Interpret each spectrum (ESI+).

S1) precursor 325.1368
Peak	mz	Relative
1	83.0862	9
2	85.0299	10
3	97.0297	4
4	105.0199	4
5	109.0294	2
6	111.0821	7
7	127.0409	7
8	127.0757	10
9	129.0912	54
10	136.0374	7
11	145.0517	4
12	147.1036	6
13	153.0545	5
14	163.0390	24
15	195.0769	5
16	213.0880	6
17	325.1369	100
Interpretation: Tentatively CC(=O)NC(CCCN(O)C(=O)C=C(C)CCO)C(=O)O (C13H22N2O6, [M+Na]+). This ion alone may not settle the call. RT = 1.5 min.
Peak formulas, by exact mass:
325.1369 C13H22N2NaO6+ precursor
195.0769 C9H11N2O3+
163.0390 C9H7O3+
153.0545 C8H9O3+
136.0374 C5H7NNaO2+
129.0912 C7H13O2+
127.0757 C7H11O2+
109.0294 C6H5O2+
83.0862 C6H11+

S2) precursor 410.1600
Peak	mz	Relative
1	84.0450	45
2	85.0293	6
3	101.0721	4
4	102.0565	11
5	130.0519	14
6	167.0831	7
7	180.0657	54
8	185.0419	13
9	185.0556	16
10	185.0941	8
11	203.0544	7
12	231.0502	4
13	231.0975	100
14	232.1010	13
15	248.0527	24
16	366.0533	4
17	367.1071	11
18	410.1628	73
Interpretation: By mass alone: 85.0293 C4H5O2+, 84.0450 C4H6NO+. Formula: undetermined. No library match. RT = 1.5 min

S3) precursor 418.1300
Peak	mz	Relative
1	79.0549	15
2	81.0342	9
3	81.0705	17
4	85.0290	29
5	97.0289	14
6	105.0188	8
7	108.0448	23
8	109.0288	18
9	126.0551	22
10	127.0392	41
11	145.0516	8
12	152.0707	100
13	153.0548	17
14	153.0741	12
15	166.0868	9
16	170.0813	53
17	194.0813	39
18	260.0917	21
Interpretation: By mass alone: 109.0288 C6H5O2+, 108.0448 C6H6NO+, 105.0188 C3H5O4+, 97.0289 C5H5O2+, 85.0290 C4H5O2+, 81.0705 C6H9+, 81.0342 C5H5O+, 79.0549 C6H7+. Formula: undetermined. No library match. RT = 1.6 min

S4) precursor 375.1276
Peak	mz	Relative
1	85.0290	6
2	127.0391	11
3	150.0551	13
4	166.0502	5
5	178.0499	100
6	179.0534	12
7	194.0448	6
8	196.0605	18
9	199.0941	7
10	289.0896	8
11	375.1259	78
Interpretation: Best ion formula, uncertain: C14H24NaO10+. A better scan would help confirm this. Some main peaks are unassigned, so the spectrum may be mixed. RT = 1.6 min

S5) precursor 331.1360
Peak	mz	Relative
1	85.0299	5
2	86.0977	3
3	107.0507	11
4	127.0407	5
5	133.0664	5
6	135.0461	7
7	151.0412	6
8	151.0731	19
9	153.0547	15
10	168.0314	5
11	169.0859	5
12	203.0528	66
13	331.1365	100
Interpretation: Best ion formula, uncertain: C13H24NaO8+. RT = 1.6 min.
Peak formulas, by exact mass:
331.1365 C13H24NaO8+ precursor
203.0528 C6H12NaO6+
169.0859 C9H13O3+
153.0547 C8H9O3+
151.0731 C7H12NaO2+

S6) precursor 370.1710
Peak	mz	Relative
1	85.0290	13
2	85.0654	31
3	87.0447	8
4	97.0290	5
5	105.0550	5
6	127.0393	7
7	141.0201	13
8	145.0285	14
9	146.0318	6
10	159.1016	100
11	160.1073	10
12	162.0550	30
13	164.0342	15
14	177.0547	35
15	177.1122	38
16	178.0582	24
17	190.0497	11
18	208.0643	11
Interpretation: Best ion formula, uncertain: C14H28NO10+. RT = 1.6 min.
Peak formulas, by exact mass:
190.0497 C10H8NO3+
177.1122 C8H17O4+
177.0547 C10H9O3+
164.0342 C8H6NO3+
162.0550 C9H8NO2+
159.1016 C8H15O3+
145.0285 C9H5O2+
127.0393 C6H7O3+
105.0550 C4H9O3+
97.0290 C5H5O2+
87.0447 C4H7O2+
85.0654 C5H9O+
85.0290 C4H5O2+

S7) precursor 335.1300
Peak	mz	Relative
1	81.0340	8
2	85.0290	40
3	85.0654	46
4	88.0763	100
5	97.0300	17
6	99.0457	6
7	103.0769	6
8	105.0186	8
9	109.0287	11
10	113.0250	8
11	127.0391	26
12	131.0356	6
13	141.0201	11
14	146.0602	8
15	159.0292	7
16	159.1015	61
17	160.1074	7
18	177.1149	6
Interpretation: By mass alone: 109.0287 C6H5O2+, 105.0186 C3H5O4+, 88.0763 C4H10NO+, 85.0654 C5H9O+, 85.0290 C4H5O2+, 81.0340 C5H5O+. Formula: undetermined. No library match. RT = 1.7 min

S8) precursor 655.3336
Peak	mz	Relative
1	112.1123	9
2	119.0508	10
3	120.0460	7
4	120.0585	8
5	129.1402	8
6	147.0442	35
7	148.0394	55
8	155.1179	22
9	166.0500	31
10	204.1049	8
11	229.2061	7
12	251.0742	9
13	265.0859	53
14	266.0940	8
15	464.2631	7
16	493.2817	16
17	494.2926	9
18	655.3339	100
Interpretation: Ion C34H47N4O9+, likely [M+H]+ of C34H46N4O9; structure open. RT = 1.7 min.
Peak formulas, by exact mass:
655.3339 C34H47N4O9+ precursor
494.2926 C30H40NO5+
493.2817 C28H37N4O4+
266.0940 C15H12N3O2+
265.0859 C17H13O3+
166.0500 C8H8NO3+
155.1179 C8H15N2O+
148.0394 C8H6NO2+
147.0442 C9H7O2+
112.1123 C7H14N+

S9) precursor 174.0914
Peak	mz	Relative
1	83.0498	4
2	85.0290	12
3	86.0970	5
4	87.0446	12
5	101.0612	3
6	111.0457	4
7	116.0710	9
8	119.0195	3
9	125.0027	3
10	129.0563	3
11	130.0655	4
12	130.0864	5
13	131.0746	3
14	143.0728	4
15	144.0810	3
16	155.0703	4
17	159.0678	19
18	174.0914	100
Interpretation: Ion C11H12NO+, likely [M+H]+ of C11H11NO; structure open. RT = 1.7 min

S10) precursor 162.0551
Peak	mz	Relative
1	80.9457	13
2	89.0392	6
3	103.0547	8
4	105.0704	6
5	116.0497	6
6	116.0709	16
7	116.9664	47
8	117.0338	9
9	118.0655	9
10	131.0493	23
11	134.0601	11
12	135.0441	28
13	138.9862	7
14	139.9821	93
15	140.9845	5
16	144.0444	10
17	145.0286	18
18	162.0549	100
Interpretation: Best ion formula, uncertain: C9H8NO2+. RT = 1.7 min

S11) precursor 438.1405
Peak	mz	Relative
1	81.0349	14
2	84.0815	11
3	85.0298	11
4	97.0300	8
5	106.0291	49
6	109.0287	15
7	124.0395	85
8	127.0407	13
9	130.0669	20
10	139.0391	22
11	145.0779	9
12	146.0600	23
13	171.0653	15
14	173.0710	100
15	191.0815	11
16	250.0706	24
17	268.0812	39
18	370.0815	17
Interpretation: Ion C20H24NO10+, likely [M+H]+ of C20H23NO10; structure open. RT = 1.8 min.
Peak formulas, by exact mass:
268.0812 C12H14NO6+
250.0706 C12H12NO5+
171.0653 C8H11O4+
146.0600 C9H8NO+
139.0391 C7H7O3+
124.0395 C6H6NO2+
109.0287 C6H5O2+
106.0291 C6H4NO+
84.0815 C5H10N+

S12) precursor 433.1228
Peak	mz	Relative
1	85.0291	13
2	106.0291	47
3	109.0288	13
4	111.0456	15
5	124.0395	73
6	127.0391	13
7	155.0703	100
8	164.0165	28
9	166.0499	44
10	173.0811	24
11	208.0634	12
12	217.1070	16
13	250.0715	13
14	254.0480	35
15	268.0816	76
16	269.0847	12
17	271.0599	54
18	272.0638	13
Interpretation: By mass alone: 109.0288 C6H5O2+, 85.0291 C4H5O2+. Formula: undetermined. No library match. RT = 1.8 min

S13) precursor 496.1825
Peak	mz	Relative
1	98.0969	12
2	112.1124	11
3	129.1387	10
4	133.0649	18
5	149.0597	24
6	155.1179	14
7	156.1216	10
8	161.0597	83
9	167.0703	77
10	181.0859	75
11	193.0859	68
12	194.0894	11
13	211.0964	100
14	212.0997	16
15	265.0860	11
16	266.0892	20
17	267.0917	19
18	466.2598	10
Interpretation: Best ion formula, uncertain: C23H30NO11+. RT = 1.8 min.
Peak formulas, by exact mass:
265.0860 C17H13O3+
211.0964 C11H15O4+
193.0859 C11H13O3+
181.0859 C10H13O3+
167.0703 C9H11O3+
161.0597 C10H9O2+
149.0597 C9H9O2+
133.0649 C9H9O+
112.1124 C7H14N+
98.0969 C6H12N+

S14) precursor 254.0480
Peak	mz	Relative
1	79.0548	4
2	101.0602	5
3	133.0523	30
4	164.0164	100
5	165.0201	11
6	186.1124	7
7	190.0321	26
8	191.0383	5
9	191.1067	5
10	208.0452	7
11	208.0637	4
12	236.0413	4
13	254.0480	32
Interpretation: Neutral losses: CH2O2 + H2O to 190.0321. Candidate ion formulas, none certain: C11H12NO4S+, score 0.81. Top candidate: [M+H]+ of C11H11NO4S. If C11H12NO4S+: main product ions: 190.0321 C10H8NOS+, 164.0164 C8H6NOS+, 101.0602 C5H9O2+, 79.0548 C6H7+. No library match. RT = 1.9 min

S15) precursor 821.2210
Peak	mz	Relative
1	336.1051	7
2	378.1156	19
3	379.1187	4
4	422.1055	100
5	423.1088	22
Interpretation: Ion C34H42N2NaO20+, likely [2M+Na]+ of C17H21NO10; structure open. This ion alone may not settle the call. RT = 2.0 min.
Peak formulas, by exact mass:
378.1156 C16H21NNaO8+
336.1051 C14H19NNaO7+

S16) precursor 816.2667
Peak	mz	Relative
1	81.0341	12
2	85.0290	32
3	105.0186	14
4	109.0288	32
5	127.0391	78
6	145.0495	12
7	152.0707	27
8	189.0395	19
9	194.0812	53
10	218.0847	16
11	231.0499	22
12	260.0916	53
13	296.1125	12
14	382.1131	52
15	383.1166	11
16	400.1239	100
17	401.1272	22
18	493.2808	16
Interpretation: Ion C34H46N3O20+, likely [2M+NH4]+ of C17H21NO10; structure open. This ion alone may not settle the call. RT = 2.0 min.
Peak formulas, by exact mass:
493.2808 C27H41O8+
400.1239 C17H22NO10+
382.1131 C17H20NO9+
296.1125 C14H18NO6+
260.0916 C14H14NO4+
231.0499 C9H11O7+
218.0847 C15H10N2+•
194.0812 C10H12NO3+
189.0395 C7H9O6+
152.0707 C8H10NO2+
145.0495 C6H9O4+
127.0391 C6H7O3+
109.0288 C6H5O2+
105.0186 C3H5O4+
85.0290 C4H5O2+
81.0341 C5H5O+

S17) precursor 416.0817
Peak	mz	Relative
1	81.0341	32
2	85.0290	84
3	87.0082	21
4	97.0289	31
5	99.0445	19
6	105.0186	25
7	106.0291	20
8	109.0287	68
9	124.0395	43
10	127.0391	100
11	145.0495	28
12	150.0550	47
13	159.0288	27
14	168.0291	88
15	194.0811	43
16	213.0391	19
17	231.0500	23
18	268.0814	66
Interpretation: Ion C16H18NO12+, likely [M+H]+ of C16H17NO12; structure open. RT = 2.1 min.
Peak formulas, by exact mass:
268.0814 C12H14NO6+
231.0500 C9H11O7+
213.0391 C9H9O6+
194.0811 C10H12NO3+
168.0291 C7H6NO4+
159.0288 C6H7O5+
150.0550 C8H8NO2+
145.0495 C6H9O4+
127.0391 C6H7O3+
124.0395 C6H6NO2+
109.0287 C6H5O2+
106.0291 C6H4NO+
105.0186 C3H5O4+
99.0445 C5H7O2+
97.0289 C5H5O2+
87.0082 C3H3O3+
85.0290 C4H5O2+
81.0341 C5H5O+

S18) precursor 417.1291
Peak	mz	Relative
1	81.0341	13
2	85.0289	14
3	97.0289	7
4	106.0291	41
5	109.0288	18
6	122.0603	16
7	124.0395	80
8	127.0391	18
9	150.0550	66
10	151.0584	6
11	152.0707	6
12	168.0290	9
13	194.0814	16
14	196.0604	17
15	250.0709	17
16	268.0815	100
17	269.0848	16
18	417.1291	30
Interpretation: Candidate ion formulas, none certain: C20H21N2O8+, score 0.77. Top candidate: [M+H]+ of C20H20N2O8. If C20H21N2O8+: main product ions: 268.0815 C12H14NO6+, 250.0709 C12H12NO5+, 196.0604 C9H10NO4+, 194.0814 C10H12NO3+, 168.0290 C7H6NO4+, 152.0707 C8H10NO2+, 150.0550 C8H8NO2+, 127.0391 C6H7O3+, 124.0395 C6H6NO2+, 122.0603 C7H8NO+, 109.0288 C6H5O2+, 106.0291 C6H4NO+, 97.0289 C5H5O2+, 85.0289 C4H5O2+, 81.0341 C5H5O+. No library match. RT = 2.1 min

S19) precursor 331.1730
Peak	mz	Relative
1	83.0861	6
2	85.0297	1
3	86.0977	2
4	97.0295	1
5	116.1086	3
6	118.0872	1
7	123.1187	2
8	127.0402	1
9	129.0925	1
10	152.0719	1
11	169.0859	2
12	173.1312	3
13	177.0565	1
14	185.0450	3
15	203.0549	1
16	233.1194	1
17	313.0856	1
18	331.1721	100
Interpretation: By mass alone: 118.0872 C5H12NO2+, 83.0861 C6H11+. Formula: undetermined. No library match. RT = 2.1 min

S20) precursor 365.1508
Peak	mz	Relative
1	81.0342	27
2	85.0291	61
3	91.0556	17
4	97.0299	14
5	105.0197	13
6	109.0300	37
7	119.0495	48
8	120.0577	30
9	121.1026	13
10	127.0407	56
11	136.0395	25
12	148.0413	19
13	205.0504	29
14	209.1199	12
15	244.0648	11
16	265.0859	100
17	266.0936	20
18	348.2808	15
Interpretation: By mass alone: 85.0291 C4H5O2+, 81.0342 C5H5O+. Formula: undetermined. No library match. RT = 2.2 min

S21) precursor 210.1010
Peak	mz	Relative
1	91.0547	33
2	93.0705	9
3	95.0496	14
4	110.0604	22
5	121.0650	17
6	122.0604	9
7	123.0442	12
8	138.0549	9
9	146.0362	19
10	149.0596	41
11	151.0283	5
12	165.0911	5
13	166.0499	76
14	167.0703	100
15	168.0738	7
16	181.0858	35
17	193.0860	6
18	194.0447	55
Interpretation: By mass alone: 93.0705 C7H9+, 91.0547 C7H7+. Formula: undetermined. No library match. RT = 2.2 min

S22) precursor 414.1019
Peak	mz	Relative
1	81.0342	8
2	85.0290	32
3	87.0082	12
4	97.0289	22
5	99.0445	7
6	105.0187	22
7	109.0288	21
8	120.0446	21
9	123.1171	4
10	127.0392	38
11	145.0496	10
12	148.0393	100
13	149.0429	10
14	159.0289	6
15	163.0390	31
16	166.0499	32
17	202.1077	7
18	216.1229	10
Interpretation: Best ion formula, uncertain: C17H20NO11+. This ion alone may not settle the call. RT = 2.2 min.
Peak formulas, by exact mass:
202.1077 C9H16NO4+
166.0499 C8H8NO3+
163.0390 C9H7O3+
159.0289 C6H7O5+
148.0393 C8H6NO2+
145.0496 C6H9O4+
127.0392 C6H7O3+
123.1171 C9H15+
120.0446 C7H6NO+
109.0288 C6H5O2+
105.0187 C3H5O4+
99.0445 C5H7O2+
97.0289 C5H5O2+
87.0082 C3H3O3+
85.0290 C4H5O2+
81.0342 C5H5O+

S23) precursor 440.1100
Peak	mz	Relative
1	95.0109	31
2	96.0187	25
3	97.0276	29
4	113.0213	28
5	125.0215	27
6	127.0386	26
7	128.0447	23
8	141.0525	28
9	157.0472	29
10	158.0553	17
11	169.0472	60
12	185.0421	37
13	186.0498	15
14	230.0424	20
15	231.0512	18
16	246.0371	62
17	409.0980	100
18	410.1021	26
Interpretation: By mass alone: 96.0187 C3H2N3O+. Formula: undetermined. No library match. RT = 2.2 min

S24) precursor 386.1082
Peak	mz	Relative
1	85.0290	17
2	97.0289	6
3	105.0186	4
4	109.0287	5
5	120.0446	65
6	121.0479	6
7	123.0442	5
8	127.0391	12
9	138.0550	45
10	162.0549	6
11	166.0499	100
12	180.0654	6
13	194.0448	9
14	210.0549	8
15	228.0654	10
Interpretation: The ion is C16H20NO10+. A better scan would help confirm this. RT = 2.2 min.
Peak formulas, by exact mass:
228.0654 C13H10NO3+
210.0549 C13H8NO2+
194.0448 C9H8NO4+
180.0654 C9H10NO3+
166.0499 C8H8NO3+
162.0549 C9H8NO2+
138.0550 C7H8NO2+
127.0391 C6H7O3+
123.0442 C7H7O2+
120.0446 C7H6NO+
109.0287 C6H5O2+
105.0186 C3H5O4+
97.0289 C5H5O2+
85.0290 C4H5O2+

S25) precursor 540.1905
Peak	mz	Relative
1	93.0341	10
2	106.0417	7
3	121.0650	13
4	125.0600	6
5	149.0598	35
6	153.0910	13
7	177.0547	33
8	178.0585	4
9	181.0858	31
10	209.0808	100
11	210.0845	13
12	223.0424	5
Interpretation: By mass alone: 125.0600 C7H9O2+, 93.0341 C6H5O+. Formula: undetermined. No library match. RT = 2.4 min

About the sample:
Sample origin: Zea mays
Acquired on: Q-Exactive
Method: Q-Exactive LC-MS/MS
Health: healthy
Project: 3D-Maize I
